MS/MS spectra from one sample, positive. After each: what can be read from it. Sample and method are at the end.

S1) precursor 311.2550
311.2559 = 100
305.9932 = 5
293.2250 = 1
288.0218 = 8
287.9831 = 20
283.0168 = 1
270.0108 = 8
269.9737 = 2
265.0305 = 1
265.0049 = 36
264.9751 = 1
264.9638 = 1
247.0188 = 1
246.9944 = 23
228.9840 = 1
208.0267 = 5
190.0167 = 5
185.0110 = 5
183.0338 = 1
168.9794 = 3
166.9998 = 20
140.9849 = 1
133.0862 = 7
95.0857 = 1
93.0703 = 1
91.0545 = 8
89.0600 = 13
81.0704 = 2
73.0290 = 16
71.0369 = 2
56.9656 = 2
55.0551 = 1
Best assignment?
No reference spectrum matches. No formula scored well. Small ions: 91.0545 C7H7+, 89.0600 C4H9O2+, 73.0290 C3H5O2+. Often a marker: 91.0545 (benzyl or tropylium), 89.0600 (polyethylene glycol unit); isomers are possible. Retention time: 68 s.

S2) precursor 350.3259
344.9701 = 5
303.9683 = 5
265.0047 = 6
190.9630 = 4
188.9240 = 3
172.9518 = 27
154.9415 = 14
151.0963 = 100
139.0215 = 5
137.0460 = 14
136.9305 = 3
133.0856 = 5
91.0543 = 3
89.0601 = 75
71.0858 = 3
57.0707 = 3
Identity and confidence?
Tentatively 2-[2-(2-tridecoxyethoxy)ethoxy]ethanol, CCCCCCCCCCCCCOCCOCCOCCO or a related isomer (C19H40O4, [M+NH4]+). (p = 0.56). Retention time: 69 s.
Candidates for C19H40O4 [M+NH4]+, with the chance of each: 2-[2-(2-tridecoxyethoxy)ethoxy]ethanol, CCCCCCCCCCCCCOCCOCCOCCO: 56%; 2-[2-(2-tridecan-2-yloxyethoxy)ethoxy]ethanol, CCCCCCCCCCCC(C)OCCOCCOCCO: 4%; none of these: 40%
Peak formulas, by exact mass: 151.0963 C6H15O4+

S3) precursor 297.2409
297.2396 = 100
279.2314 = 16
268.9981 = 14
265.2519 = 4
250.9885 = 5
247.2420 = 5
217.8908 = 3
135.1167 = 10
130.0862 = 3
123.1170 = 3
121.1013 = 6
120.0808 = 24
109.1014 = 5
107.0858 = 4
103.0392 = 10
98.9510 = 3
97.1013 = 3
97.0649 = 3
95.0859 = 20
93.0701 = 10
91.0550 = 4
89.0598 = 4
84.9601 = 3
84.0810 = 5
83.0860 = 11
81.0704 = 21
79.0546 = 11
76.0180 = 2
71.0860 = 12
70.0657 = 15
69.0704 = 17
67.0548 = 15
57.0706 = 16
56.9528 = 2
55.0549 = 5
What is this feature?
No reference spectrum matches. No formula scored well. Neutral losses: H2O to 279.2314. Small ions: 135.1167 C10H15+, 123.1170 C9H15+, 121.1013 C9H13+, 109.1014 C8H13+, 107.0858 C8H11+, 103.0392 C4H7O3+, 97.1013 C7H13+, 97.0649 C6H9O+, 95.0859 C7H11+, 93.0701 C7H9+, 91.0550 C7H7+, 89.0598 C4H9O2+, 84.0810 C5H10N+, 83.0860 C6H11+, 81.0704 C6H9+, 79.0546 C6H7+, 71.0860 C5H11+, 70.0657 C4H8N+, 69.0704 C5H9+, 67.0548 C5H7+, 57.0706 C4H9+, 55.0549 C4H7+. Often a marker: 91.0550 (benzyl or tropylium), 89.0598 (polyethylene glycol unit), 84.0810 (lysine or pipecolate immonium); isomers are possible. Retention time: 72 s.

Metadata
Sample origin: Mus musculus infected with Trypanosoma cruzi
Acquired on: q-exactive plus
Study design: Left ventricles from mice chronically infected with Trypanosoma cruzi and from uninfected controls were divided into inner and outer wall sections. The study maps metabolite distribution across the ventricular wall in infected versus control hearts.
Sample metadata: material: left ventricle, outer wall; health: chronic Chagas disease; treatment: Trypanosoma cruzi infection
Dataset: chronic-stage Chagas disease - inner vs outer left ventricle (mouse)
